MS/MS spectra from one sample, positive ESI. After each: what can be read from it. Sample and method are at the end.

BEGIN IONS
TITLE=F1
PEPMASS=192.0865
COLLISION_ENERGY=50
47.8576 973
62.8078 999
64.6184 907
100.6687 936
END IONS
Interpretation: Ion formula C7H14NO5+; adduct and structure open. This scan alone may not settle the call. Much of the strong signal is not assigned to this ion. Eluted at 990 s.

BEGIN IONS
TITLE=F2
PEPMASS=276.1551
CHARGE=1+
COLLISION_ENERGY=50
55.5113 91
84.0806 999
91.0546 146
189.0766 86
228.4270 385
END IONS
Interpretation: Likely formula C11H21N3O5 ([M+H]+, ion C11H22N3O5+). This scan alone may not settle the call. Confidence 0.77. Eluted at 990 s.
Peaks:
- 91.0546 C7H7+
- 84.0806 C5H10N+
Structure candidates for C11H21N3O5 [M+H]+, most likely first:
- lysylglutamic acid, NCCCCC(N)C(=O)NC(CCC(=O)O)C(=O)O, p=0.34
- gamma-Glutamyllysine, NCCCCC(NC(=O)CCC(N)C(=O)O)C(=O)O, p=0.08
- NC(CCCCNC(=O)CCC(N)C(=O)O)C(=O)O, p=0.04
- other, p=0.54

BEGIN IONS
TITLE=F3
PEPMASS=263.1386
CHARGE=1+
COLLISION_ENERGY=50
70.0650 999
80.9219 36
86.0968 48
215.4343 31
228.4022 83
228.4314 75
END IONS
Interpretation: Best ion formula, uncertain: C14H19N2O3+. Confidence 0.72. Eluted at 991 s.
Peaks:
- 86.0968 C5H12N+
- 70.0650 C4H8N+
Structure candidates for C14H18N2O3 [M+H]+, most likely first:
- Prolylyphenylalanine, O=C(O)C(Cc1ccccc1)NC(=O)C1CCCN1, p=0.27
- other, p=0.73

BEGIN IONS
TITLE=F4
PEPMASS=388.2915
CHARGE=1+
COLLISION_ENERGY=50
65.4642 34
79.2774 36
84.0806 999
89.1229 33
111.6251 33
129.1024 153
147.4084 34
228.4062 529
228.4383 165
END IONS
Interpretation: Likely formula C18H37N5O4 ([M+H]+, ion C18H38N5O4+). Confidence 0.88. Eluted at 987 s.
Peaks:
- 129.1024 C6H13N2O+
- 84.0806 C5H10N+

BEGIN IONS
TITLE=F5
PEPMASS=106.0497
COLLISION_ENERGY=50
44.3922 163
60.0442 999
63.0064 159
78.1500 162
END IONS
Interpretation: Likely formula C3H7NO3 ([M+H]+, ion C3H8NO3+). Class: Carboxylic acids and derivatives. Confidence 0.99. Eluted at 988 s.
Peaks:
- 60.0442 C2H6NO+
Structure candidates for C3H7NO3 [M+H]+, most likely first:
- SERINE, NC(CO)C(=O)O, p=0.26
- [(1S)-1-carboxyethyl]-oxidoazanium, CC([NH2+][O-])C(=O)O, p=0.05
- other, p=0.69

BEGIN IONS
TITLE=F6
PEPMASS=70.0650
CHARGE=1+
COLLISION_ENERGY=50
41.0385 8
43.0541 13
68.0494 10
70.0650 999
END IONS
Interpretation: Ion formula C4H8N+; adduct and structure open. Confidence 0.99. Eluted at 988 s.
Peaks:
- 70.0650 C4H8N+ precursor
- 43.0541 C3H7+
- 41.0385 C3H5+

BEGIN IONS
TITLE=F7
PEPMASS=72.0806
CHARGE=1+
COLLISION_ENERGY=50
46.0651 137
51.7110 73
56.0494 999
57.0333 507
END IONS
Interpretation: Ion formula C4H10N+; adduct and structure open. Possibly formed in the source. Confidence 0.99. Eluted at 992 s.
Peaks:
- 56.0494 C3H6N+
- 46.0651 C2H8N+

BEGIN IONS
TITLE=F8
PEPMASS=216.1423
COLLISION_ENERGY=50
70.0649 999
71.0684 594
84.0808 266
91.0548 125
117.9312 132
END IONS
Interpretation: Likely formula C10H18N2O3 ([M+H]+, ion C10H19N2O3+). Class: Carboxylic acids and derivatives. What was isolated is the M+1 isotope of that ion. Confidence 0.93. Eluted at 990 s.

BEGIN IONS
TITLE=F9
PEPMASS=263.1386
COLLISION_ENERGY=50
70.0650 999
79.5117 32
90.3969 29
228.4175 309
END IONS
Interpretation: Likely formula C14H18N2O3 ([M+H]+, ion C14H19N2O3+). This scan alone may not settle the call. Confidence 0.91. Eluted at 986 s.
Peaks:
- 70.0650 C4H8N+
Structure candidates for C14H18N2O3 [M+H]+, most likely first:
- Prolylyphenylalanine, O=C(O)C(Cc1ccccc1)NC(=O)C1CCCN1, p=0.29
- other, p=0.71

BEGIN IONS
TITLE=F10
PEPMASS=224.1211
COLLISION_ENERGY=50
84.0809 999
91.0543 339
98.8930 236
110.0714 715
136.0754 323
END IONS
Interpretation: Low-mass fragments fit 110.0714 C5H8N3+, 91.0543 C7H7+, 84.0809 C5H10N+. Often a marker: 110.0714 (histidine immonium), 91.0543 (benzyl or tropylium), 84.0809 (lysine or pipecolate immonium); isomers are possible. Eluted at 990 s.

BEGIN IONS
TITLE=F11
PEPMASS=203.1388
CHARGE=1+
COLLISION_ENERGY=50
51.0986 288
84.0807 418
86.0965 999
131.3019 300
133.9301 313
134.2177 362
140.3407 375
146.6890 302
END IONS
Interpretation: Ion formula C9H19N2O3+; adduct and structure open. Much of the strong signal is not assigned to this ion. Eluted at 991 s.

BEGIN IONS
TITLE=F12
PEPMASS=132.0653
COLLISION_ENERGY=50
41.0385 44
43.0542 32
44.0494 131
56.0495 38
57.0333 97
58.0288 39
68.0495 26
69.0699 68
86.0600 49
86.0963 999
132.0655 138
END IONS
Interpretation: Ion formula C5H10NO3+; adduct and structure open. Much of the strong signal is not assigned to this ion. The spectrum may be mixed. Eluted at 994 s.

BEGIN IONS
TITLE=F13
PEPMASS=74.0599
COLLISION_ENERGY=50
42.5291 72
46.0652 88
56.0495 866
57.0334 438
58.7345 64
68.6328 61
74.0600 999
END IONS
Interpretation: Likely formula C3H7NO ([M+H]+, ion C3H8NO+). Confidence 0.89. Eluted at 988 s.
Peaks:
- 74.0600 C3H8NO+ precursor
- 57.0334 C3H5O+
- 56.0495 C3H6N+
- 46.0652 C2H8N+
Structure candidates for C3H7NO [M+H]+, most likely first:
- Aminoacetone, CC(=O)CN, p=0.39
- Propanamide, CCC(N)=O, p=0.09
- 2-aminoprop-2-en-1-ol, C=C(N)CO, p=0.03
- other, p=0.49

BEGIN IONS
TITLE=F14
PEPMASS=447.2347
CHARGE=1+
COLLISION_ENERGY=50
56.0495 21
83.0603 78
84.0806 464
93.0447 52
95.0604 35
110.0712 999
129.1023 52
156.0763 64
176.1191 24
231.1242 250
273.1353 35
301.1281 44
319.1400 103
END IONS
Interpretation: Likely NCCCCC(N)C(=O)NC(Cc1cnc[nH]1)C(=O)NC(Cc1ccc(O)cc1)C(=O)O or a close isomer (C21H30N6O5, [M+H]+). Class: Polypeptides. Confidence 0.73. Eluted at 991 s.
Peaks:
- 319.1400 C15H19N4O4+
- 231.1242 C12H15N4O+
- 156.0763 C6H10N3O2+
- 129.1023 C6H13N2O+
- 110.0712 C5H8N3+
- 93.0447 C5H5N2+
- 84.0806 C5H10N+
- 83.0603 C4H7N2+
Structure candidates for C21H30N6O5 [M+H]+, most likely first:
- NCCCCC(N)C(=O)NC(Cc1cnc[nH]1)C(=O)NC(Cc1ccc(O)cc1)C(=O)O, p=0.73
- other, p=0.27

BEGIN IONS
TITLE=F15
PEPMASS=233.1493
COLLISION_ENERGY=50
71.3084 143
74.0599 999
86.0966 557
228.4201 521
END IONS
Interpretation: Likely formula C10H20N2O4 ([M+H]+, ion C10H21N2O4+). Class: Carboxylic acids and derivatives. Confidence 1.00. Eluted at 988 s.
Peaks:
- 86.0966 C5H12N+
- 74.0599 C3H8NO+
Structure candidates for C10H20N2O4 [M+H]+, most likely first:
- Threonylleucine, CC(C)CC(NC(=O)C(N)C(C)O)C(=O)O, p=0.11
- Thr-Ile, CCC(C)C(NC(=O)C(N)C(C)O)C(=O)O, p=0.05
- other, p=0.84

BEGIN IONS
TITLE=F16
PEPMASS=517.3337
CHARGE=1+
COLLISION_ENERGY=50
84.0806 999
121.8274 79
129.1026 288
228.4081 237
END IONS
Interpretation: Ion formula C23H45N6O7+; adduct and structure open. Class: Polypeptides. This scan alone may not settle the call. Confidence 0.98. Eluted at 986 s.
Peaks:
- 129.1026 C6H13N2O+
- 84.0806 C5H10N+

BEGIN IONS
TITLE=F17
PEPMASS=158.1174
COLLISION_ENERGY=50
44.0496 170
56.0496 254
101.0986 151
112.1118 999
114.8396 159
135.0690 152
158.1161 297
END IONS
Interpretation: Likely formula C8H15NO2 ([M+H]+, ion C8H16NO2+). Class: Carboxylic acids and derivatives. Confidence 0.81. Eluted at 989 s.
Peaks:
- 158.1161 C8H16NO2+ precursor
- 112.1118 C7H14N+
- 56.0496 C3H6N+
- 44.0496 C2H6N+
Structure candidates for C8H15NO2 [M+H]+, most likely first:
- 2-(ethenylamino)-4-methylpentanoic acid, C=CNC(CC(C)C)C(=O)O, p=0.18
- 2-methyl-4-(2-methylpropyl)-1,3-oxazolidin-5-one, CC(C)CC1NC(C)OC1=O, p=0.09
- 2-(pentylideneamino)propanoic acid, CCCCC=NC(C)C(=O)O, p=0.06
- C=CNC(C(=O)O)C(C)CC (in silico), p=0.05
- other, p=0.62

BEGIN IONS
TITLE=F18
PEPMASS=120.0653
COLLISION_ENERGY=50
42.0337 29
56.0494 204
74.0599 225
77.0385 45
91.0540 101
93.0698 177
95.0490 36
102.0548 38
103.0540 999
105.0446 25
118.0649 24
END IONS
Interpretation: Ion formula C4H10NO3+; adduct and structure open. The spectrum may be mixed. Eluted at 993 s.

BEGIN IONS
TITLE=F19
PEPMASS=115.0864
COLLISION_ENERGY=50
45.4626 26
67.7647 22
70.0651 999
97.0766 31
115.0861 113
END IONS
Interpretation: Ion formula C5H11N2O+; adduct and structure open. Class: Carboxylic acids and derivatives. Confidence 1.00. Eluted at 988 s.
Peaks:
- 115.0861 C5H11N2O+ precursor
- 70.0651 C4H8N+
Structure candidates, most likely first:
- 3-aminopiperidin-2-one, NC1CCCNC1=O as [M+H]+, p=0.27
- Ornithine, NCCCC(N)C(=O)O as [M+H-H2O]+, p=0.27
- prolinamide, NC(=O)C1CCCN1 as [M+H]+, p=0.07
- other, p=0.39

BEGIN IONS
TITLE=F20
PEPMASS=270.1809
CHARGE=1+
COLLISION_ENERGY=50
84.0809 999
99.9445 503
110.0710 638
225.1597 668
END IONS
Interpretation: Ion formula C13H24N3O3+; adduct and structure open. Class: Carboxylic acids and derivatives. This scan alone may not settle the call. Confidence 0.92. Eluted at 989 s.
Peaks:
- 225.1597 C12H21N2O2+
- 110.0710 C5H8N3+
- 84.0809 C5H10N+

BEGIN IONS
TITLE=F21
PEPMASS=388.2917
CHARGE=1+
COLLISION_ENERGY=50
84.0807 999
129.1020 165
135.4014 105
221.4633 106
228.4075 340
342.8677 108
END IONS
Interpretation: Likely formula C18H37N5O4 ([M+H]+, ion C18H38N5O4+). This scan alone may not settle the call. Confidence 0.92. Eluted at 992 s.
Peaks:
- 129.1020 C6H13N2O+
- 84.0807 C5H10N+

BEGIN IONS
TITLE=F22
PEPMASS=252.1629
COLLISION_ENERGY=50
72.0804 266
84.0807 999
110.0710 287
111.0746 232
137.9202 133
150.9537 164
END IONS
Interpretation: Low-mass fragments fit 72.0804 C4H10N+. The spectrum may be mixed. Eluted at 988 s.

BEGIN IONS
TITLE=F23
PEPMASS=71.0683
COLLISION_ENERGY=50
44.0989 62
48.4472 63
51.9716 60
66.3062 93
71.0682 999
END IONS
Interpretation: Ion formula C4H8N+; adduct and structure open. What was isolated is the M+1 isotope of that ion. Eluted at 993 s.

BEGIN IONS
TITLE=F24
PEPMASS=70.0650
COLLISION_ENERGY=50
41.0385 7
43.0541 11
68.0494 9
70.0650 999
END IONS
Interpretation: Ion formula C4H8N+; adduct and structure open. Confidence 0.99. Eluted at 993 s.
Peaks:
- 70.0650 C4H8N+ precursor
- 43.0541 C3H7+
- 41.0385 C3H5+

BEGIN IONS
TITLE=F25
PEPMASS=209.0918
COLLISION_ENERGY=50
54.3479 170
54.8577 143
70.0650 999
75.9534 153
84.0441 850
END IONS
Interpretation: Ion formula C10H13N2O3+; adduct and structure open. Class: Carboxylic acids and derivatives. Confidence 0.99. Eluted at 992 s.
Peaks:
- 84.0441 C4H6NO+
- 70.0650 C4H8N+
Structure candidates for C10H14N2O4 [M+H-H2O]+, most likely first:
- PyroGlu-Pro, O=C1CCC(C(=O)N2CCCC2C(=O)O)N1, p=0.10
- other, p=0.90

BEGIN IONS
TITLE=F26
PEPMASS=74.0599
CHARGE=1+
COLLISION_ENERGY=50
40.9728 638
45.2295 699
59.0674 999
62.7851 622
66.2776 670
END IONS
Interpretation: Ion formula C3H8NO+; adduct and structure open. This scan alone may not settle the call. Much of the strong signal is not assigned to this ion. Eluted at 989 s.

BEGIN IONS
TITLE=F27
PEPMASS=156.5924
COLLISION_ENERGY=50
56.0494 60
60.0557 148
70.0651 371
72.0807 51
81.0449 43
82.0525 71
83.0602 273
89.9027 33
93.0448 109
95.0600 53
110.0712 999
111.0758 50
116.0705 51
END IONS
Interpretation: Unknown. Eluted at 987 s.

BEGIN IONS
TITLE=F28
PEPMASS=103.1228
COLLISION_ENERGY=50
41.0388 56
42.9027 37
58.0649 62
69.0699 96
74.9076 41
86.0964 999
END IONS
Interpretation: [M+H]+ of C5H14N2, probably Cadaverine, NCCCCCN. Class: Organonitrogen compounds. Confidence 0.75. Eluted at 989 s.
Peaks:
- 86.0964 C5H12N+
- 58.0649 C3H8N+
- 41.0388 C3H5+
Structure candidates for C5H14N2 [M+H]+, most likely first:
- Cadaverine, NCCCCCN, p=0.75
- other, p=0.25

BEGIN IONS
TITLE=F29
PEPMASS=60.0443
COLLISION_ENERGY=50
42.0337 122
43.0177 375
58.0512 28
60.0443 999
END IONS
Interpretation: Ion formula C2H6NO+; adduct and structure open. Confidence 1.00. Eluted at 989 s.
Peaks:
- 60.0443 C2H6NO+ precursor
- 43.0177 C2H3O+
- 42.0337 C2H4N+

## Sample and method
Organism or sample type: Escherichia coli
Mass spectrometer: Thermo Orbitrap Exploris 240
Strain: clinical isolate
Time: 4 h
Treatment: untreated growth control
Material: culture supernatant
Title: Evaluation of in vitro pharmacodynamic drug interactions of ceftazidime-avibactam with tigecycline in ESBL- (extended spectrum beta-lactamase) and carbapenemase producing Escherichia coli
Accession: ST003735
